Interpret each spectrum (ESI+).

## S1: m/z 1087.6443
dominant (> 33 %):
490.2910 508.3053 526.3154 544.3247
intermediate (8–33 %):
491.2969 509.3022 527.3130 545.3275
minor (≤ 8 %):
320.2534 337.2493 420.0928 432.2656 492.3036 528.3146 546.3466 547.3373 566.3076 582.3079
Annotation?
The ion is C62H91N2O14+. Much of the strong signal is not assigned to this ion. tR 311 s.

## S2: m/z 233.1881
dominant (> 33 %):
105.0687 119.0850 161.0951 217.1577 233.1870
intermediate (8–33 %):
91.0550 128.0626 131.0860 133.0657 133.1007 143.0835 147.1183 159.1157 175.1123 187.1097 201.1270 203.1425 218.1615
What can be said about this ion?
Tentative composition C16H25O+. Confidence 0.87. tR 315 s.
Peak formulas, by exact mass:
- 91.0550 C7H7+ (loss of C9H18O)
- 105.0687 C8H9+ (loss of C8H16O)
- 119.0850 C9H11+ (loss of C7H14O)
- 131.0860 C10H11+ (loss of C6H14O)
- 133.1007 C10H13+ (loss of C6H12O)
- 159.1157 C12H15+ (loss of C4H10O)
- 161.0951 C11H13O+ (loss of C5H12)
- 175.1123 C12H15O+ (loss of C4H10)
- 203.1425 C14H19O+ (loss of C2H6)
- 217.1577 C15H21O+ (loss of CH4)
- 233.1870 C16H25O+ (precursor)

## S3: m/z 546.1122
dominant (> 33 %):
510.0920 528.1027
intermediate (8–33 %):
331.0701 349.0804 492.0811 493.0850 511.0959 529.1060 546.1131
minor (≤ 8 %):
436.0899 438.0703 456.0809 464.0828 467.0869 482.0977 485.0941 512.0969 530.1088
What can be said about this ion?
Ion C27H20N3O10+, likely [M+H]+ of C27H19N3O10; structure open. Confidence 0.88. tR 319 s.
Possible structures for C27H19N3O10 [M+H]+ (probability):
- O=C(O)c1cc(N=C2C=C(Nc3ccc(O)c(C(=O)O)c3)C(=Nc3ccc(O)c(C(=O)O)c3)C=C2O)ccc1O 17%
- none of these 83%
Peak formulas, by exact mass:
- 331.0701 C19H11N2O4+
- 349.0804 C19H13N2O5+ (loss of C8H7NO5)
- 456.0809 C24H14N3O7+ (loss of C3H6O3)
- 467.0869 C26H15N2O7+ (loss of CH5NO3)
- 482.0977 C26H16N3O7+ (loss of CH2O2 + H2O)
- 492.0811 C27H14N3O7+ (loss of 3 H2O)
- 510.0920 C27H16N3O8+ (loss of 2 H2O)
- 528.1027 C27H18N3O9+ (loss of H2O)
- 546.1131 C27H20N3O10+ (precursor)

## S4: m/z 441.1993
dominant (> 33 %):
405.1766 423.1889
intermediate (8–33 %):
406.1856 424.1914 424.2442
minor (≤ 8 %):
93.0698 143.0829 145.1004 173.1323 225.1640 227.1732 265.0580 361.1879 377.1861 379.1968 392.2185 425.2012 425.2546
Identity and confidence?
Ion C24H29N2O6+, likely [M+H]+ of C24H28N2O6; structure open. Confidence 0.73. tR 320 s.
Peak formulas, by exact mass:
- 93.0698 C7H9+
- 145.1004 C11H13+
- 173.1323 C13H17+
- 227.1732 C12H23N2O2+
- 361.1879 C23H25N2O2+ (loss of CH4O4)
- 405.1766 C24H25N2O4+ (loss of 2 H2O)
- 423.1889 C24H27N2O5+ (loss of H2O)

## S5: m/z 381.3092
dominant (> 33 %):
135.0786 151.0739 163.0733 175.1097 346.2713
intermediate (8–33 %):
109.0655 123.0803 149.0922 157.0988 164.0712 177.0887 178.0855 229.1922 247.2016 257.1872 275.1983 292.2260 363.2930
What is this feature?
Tentative composition C22H41N2O3+. Confidence 0.55. tR 326 s.
Peak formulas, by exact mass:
- 109.0655 C7H9O+
- 123.0803 C8H11O+
- 135.0786 C9H11O+
- 149.0922 C5H13N2O3+
- 151.0739 C9H11O2+
- 163.0733 C10H11O2+
- 164.0712 C9H10NO2+
- 175.1097 C12H15O+
- 177.0887 C11H13O2+
- 178.0855 C10H12NO2+
- 247.2016 C12H27N2O3+ (loss of C10H14)
- 292.2260 C18H30NO2+ (loss of C4H11NO)
- 346.2713 C22H36NO2+ (loss of H2O + NH3)

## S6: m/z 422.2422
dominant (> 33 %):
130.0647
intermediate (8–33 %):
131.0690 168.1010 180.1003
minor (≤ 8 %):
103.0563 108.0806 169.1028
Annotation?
Ion C25H32N3O3+, likely [M+H]+ of C25H31N3O3; structure open. Confidence 0.90. tR 327 s.
Peak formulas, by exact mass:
- 108.0806 C7H10N+
- 130.0647 C9H8N+
- 168.1010 C9H14NO2+
- 180.1003 C10H14NO2+

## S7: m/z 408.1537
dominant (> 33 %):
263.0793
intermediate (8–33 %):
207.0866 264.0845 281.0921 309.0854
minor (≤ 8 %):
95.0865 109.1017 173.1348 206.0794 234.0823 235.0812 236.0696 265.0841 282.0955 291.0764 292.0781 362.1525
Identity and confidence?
Ion C22H22N3O5+, likely [M+H]+ of C22H21N3O5; structure open. Confidence 0.89. tR 327 s.
Possible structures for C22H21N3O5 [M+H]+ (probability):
- CC(C)C(NC(=O)c1cc2c([nH]c3ccccc32)c(-c2ccc(CO)o2)n1)C(=O)O (in silico) 23%
- none of these 77%
Peak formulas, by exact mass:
- 206.0794 C11H12NO3+
- 263.0793 C16H11N2O2+ (loss of C6H11NO3)
- 309.0854 C17H13N2O4+ (loss of C5H9NO)

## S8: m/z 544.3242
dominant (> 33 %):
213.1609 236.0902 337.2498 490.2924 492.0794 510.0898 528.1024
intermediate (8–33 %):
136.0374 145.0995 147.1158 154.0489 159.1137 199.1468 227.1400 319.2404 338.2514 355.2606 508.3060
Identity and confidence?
Mass differences fit 2 H2O to 508.3060, 3 H2O to 490.2924. tR 336 s.

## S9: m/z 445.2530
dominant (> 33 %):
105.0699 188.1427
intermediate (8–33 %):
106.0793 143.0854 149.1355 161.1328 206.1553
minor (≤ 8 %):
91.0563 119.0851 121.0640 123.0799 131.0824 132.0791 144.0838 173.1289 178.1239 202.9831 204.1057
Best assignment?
Fragments with one fitting formula: 161.1328 C12H17+, 143.0854 C11H11+, 119.0851 C9H11+, 105.0699 C8H9+. tR 341 s.

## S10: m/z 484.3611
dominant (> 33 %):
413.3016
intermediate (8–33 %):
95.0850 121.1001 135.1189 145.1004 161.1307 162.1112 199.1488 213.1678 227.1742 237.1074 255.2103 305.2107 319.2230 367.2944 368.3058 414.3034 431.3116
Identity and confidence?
[M+NH4]+ of C27H46O6; a weak lead is CC(CCCC(CO)C(=O)O)C1CCC2C3C(O)CC4CC(O)CCC4(C)C3CC(O)C12C or something close to it. Confidence 0.53. tR 343 s.
Possible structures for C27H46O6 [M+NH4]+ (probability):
- CC(CCC(O)C(C)C(=O)O)C1CCC2C3C(O)CC4CC(O)CCC4(C)C3CC(O)C12C 7%
- CC(CC(O)CC(C)C1CCC2C3C(O)CC4CC(O)CCC4(C)C3CC(O)C12C)C(=O)O 5%
- CCC1C(O)C2C(CC(O)C3(C)C(C(C)CC(CO)C(=O)O)CCC23)C2(C)CCC(O)CC12 4%
- CC(CCCC(CO)C(=O)O)C1CCC2C3C(O)CC4CC(O)CCC4(C)C3CC(O)C12C 4%
- COCCOC(=O)CCC(C)C1CCC2C3C(O)CC4CC(O)CCC4(C)C3CC(O)C12C 4%
- none of these 76%
Peak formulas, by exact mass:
- 95.0850 C7H11+
- 121.1001 C9H13+
- 145.1004 C11H13+
- 161.1307 C12H17+
- 162.1112 C7H16NO3+
- 199.1488 C15H19+
- 255.2103 C19H27+
- 367.2944 C26H39O+ (loss of CH11NO5)
- 413.3016 C27H41O3+ (loss of H9NO3)
- 431.3116 C27H43O4+ (loss of 2 H2O + NH3)

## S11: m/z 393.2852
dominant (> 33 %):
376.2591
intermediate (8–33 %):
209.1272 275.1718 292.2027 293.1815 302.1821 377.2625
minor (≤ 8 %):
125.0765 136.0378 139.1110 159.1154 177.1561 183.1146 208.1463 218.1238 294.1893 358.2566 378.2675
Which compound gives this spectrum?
[M+NH4]+ of C21H33N3O3; best candidate, uncertain: CC(C)(C)C(=O)Nc1cc(NC(=O)C(C)(C)C)cc(NC(=O)C(C)(C)C)c1. Class: Benzene and substituted derivatives. Confidence 0.64. tR 352 s.
Possible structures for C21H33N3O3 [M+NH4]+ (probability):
- CC(C)(C)C(=O)Nc1cc(NC(=O)C(C)(C)C)cc(NC(=O)C(C)(C)C)c1 64%
- N-[3,5-bis(2-methylbutanoylamino)phenyl]-2-methylbutanamide, CCC(C)C(=O)Nc1cc(NC(=O)C(C)CC)cc(NC(=O)C(C)CC)c1 5%
- none of these 31%
Peak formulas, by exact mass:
- 136.0378 C7H6NO2+
- 139.1110 C9H15O+
- 159.1154 C12H15+
- 183.1146 C14H15+
- 209.1272 C11H17N2O2+ (loss of C10H20N2O)
- 275.1718 C16H23N2O2+ (loss of C5H14N2O)
- 292.2027 C16H26N3O2+ (loss of C5H11NO)
- 376.2591 C21H34N3O3+ (loss of NH3)

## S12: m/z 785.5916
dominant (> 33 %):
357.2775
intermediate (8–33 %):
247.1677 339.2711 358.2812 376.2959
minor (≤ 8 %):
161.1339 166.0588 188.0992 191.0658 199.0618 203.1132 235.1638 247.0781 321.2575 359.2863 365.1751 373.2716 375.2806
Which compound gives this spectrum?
The ion is C48H81O8+. A better scan would help confirm this. Confidence 0.96. tR 355 s.
Peak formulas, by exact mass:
- 247.0781 C10H15O7+
- 247.1677 C16H23O2+
- 357.2775 C24H37O2+
- 373.2716 C24H37O3+

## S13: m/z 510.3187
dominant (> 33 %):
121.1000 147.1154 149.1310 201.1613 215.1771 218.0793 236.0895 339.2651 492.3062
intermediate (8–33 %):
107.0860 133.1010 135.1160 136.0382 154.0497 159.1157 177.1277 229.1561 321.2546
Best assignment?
Tentative composition C31H44NO5+. Confidence 0.70. tR 366 s.
Possible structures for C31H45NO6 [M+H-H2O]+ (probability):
- CC(CCC(=O)Nc1ccc(O)c(C(=O)O)c1)C1CCC2C3CCC4CC(O)CCC4(C)C3CC(O)C12C (in silico) 20%
- none of these 80%
Peak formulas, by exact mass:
- 107.0860 C8H11+
- 121.1000 C9H13+
- 133.1010 C10H13+
- 135.1160 C10H15+
- 136.0382 C7H6NO2+
- 147.1154 C11H15+
- 149.1310 C11H17+
- 154.0497 C7H8NO3+
- 159.1157 C12H15+
- 177.1277 C12H17O+
- 201.1613 C15H21+
- 215.1771 C16H23+
- 218.0793 C12H12NO3+
- 229.1561 C16H21O+
- 236.0895 C12H14NO4+
- 321.2546 C24H33+ (loss of C7H11NO5)
- 339.2651 C24H35O+ (loss of C7H9NO4)
- 492.3062 C31H42NO4+ (loss of H2O)

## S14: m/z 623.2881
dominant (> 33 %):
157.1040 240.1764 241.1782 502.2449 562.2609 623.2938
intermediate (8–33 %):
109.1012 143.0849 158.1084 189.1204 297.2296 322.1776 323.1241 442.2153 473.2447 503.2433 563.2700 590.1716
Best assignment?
Mass differences fit C2H4O2 to 563.2700. Fragments with one fitting formula: 143.0849 C11H11+, 109.1012 C8H13+. tR 369 s.

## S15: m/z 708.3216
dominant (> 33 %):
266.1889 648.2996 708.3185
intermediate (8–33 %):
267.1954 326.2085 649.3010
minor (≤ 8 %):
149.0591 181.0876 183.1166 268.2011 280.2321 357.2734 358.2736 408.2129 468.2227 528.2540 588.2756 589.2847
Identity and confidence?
Mass differences fit C2H4O2 to 648.2996. tR 378 s.

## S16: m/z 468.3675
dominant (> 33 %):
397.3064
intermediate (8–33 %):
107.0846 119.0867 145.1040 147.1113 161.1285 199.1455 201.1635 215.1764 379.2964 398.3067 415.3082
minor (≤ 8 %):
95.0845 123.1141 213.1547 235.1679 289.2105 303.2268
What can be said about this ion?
Tentative composition C27H50NO5+. Confidence 0.82. tR 379 s.
Peak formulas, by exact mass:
- 95.0845 C7H11+
- 107.0846 C8H11+
- 199.1455 C15H19+
- 201.1635 C15H21+
- 215.1764 C16H23+
- 235.1679 C15H23O2+
- 379.2964 C27H39O+ (loss of H11NO4)
- 397.3064 C27H41O2+ (loss of H9NO3)
- 398.3067 C26H40NO2+ (loss of CH10O3)

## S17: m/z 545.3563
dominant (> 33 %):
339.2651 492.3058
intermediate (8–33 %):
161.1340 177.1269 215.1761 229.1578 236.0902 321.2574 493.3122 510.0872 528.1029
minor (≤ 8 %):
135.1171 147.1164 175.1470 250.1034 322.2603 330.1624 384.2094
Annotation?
Ion C31H49N2O6+, likely [M+NH4]+ of C31H45NO6; structure open. Class: Steroids and steroid derivatives. Confidence 0.75. tR 387 s.
Possible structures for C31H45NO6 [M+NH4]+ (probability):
- CC(CCC(=O)Nc1ccc(O)c(C(=O)O)c1)C1CCC2C3C(O)CC4CC(O)CCC4(C)C3CCC12C 39%
- none of these 61%
Peak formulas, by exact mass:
- 135.1171 C10H15+
- 147.1164 C11H15+
- 175.1470 C13H19+
- 177.1269 C12H17O+
- 215.1761 C11H23N2O2+
- 229.1578 C16H21O+
- 236.0902 C12H14NO4+
- 321.2574 C24H33+
- 492.3058 C31H42NO4+ (loss of 2 H2O + NH3)

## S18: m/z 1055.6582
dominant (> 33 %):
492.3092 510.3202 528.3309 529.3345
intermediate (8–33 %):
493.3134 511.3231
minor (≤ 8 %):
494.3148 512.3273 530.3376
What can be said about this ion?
Tentative composition C62H91N2O12+. Class: Steroids and steroid derivatives. Confidence 0.72. tR 388 s.
Peak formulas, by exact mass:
- 492.3092 C31H42NO4+

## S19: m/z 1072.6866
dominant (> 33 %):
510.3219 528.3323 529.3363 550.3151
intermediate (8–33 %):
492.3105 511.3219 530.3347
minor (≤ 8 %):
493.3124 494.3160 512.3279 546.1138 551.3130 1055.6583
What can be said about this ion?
The ion is C62H94N3O12+. Another ion of the same compound would help confirm this. Much of the strong signal is not assigned to this ion. tR 388 s.

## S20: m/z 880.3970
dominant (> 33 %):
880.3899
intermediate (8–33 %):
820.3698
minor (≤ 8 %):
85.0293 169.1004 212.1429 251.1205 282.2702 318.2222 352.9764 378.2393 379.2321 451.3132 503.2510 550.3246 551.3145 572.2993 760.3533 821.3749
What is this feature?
Fragments with one fitting formula: 169.1004 C13H13+, 85.0293 C4H5O2+. tR 396 s.

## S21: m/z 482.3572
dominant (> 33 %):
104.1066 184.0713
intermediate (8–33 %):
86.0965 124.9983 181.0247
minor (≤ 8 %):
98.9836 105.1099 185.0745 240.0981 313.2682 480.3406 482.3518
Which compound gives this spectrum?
Likely the lipid LPC O-16:0 (C24H52NO6P, [M+H]+). Confidence 0.75. tR 414 s.
Peak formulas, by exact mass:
- 86.0965 C5H12N+
- 104.1066 C5H14NO+
- 124.9983 C2H6O4P+
- 181.0247 C5H10O5P+
- 184.0713 C5H15NO4P+
- 240.0981 C8H19NO5P+

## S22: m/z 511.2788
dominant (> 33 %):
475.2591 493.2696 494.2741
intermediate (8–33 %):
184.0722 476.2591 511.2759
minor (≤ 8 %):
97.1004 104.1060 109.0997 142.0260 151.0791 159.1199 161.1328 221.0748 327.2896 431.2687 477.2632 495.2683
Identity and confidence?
Ion C29H39N2O6+, likely [M+H]+ of C29H38N2O6; structure open. Confidence 0.81. tR 416 s.
Peak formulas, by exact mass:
- 104.1060 C5H14NO+
- 109.0997 C8H13+
- 161.1328 C12H17+
- 431.2687 C28H35N2O2+ (loss of CH4O4)
- 475.2591 C29H35N2O4+ (loss of 2 H2O)
- 493.2696 C29H37N2O5+ (loss of H2O)

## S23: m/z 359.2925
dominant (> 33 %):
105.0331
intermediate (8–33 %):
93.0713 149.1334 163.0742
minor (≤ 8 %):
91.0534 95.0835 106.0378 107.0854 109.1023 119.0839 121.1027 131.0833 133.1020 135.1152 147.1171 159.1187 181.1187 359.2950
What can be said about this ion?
Tentative composition C24H39O2+. Confidence 0.76. tR 429 s.
Peak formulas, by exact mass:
- 105.0331 C7H5O+
- 107.0854 C8H11+
- 135.1152 C10H15+
- 147.1171 C11H15+
- 163.0742 C10H11O2+ (loss of C14H28)
- 359.2950 C24H39O2+ (precursor)

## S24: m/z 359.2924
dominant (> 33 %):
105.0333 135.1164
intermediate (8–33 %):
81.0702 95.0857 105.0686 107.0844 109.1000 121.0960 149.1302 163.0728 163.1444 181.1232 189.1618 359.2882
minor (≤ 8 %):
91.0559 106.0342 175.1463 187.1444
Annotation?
Tentative composition C24H39O2+. Confidence 0.76. tR 431 s.
Peak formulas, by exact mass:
- 81.0702 C6H9+
- 95.0857 C7H11+
- 105.0333 C7H5O+
- 105.0686 C8H9+
- 107.0844 C8H11+
- 109.1000 C8H13+
- 135.1164 C10H15+
- 175.1463 C13H19+ (loss of C11H20O2)
- 189.1618 C14H21+ (loss of C10H18O2)

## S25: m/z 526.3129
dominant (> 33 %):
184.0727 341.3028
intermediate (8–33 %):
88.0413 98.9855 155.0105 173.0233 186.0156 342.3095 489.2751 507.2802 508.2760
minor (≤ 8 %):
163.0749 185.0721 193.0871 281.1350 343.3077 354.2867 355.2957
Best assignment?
Likely the lipid LPS 18:0 (C24H48NO9P, [M+H]+). Confidence 0.74. tR 435 s.
Peak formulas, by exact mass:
- 155.0105 C3H8O5P+
- 163.0749 C10H11O2+
- 184.0727 C5H15NO4P+
- 186.0156 C3H9NO6P+
- 281.1350 C15H21O5+
- 341.3028 C21H41O3+ (loss of C3H8NO6P)

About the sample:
Mass spectrometer: maXis
Study design: Fecal sample LC-MS/MS data from patients with varying inflammatory bowel disease severity.
Run type: blank
Title: IBD Severity
